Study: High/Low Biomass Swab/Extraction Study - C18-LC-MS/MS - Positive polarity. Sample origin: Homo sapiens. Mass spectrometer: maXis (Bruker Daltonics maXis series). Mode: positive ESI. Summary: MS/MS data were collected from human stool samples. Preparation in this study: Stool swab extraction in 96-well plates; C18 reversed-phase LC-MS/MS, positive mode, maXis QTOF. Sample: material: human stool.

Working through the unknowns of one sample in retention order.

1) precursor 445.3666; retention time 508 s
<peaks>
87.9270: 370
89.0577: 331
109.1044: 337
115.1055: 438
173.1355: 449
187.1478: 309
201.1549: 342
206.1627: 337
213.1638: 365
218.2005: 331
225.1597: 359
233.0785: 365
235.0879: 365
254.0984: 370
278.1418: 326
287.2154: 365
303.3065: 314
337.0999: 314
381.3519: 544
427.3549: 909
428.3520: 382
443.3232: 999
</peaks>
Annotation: Composition C29H49O3+; not identified further. This scan alone may not settle the call. Much of the strong signal is not assigned to this ion.

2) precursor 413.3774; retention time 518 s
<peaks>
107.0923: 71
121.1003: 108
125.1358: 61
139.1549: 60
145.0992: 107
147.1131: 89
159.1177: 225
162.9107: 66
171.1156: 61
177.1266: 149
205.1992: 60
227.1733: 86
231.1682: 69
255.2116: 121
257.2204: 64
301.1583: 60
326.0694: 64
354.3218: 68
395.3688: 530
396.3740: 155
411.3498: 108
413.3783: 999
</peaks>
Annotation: Composition C29H49O+; not identified further.

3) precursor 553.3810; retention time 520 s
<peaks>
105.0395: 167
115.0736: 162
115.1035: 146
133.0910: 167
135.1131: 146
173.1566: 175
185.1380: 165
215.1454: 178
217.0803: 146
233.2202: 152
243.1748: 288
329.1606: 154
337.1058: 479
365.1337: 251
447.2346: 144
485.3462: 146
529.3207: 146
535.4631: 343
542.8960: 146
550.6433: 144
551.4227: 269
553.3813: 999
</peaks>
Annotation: Not annotated.
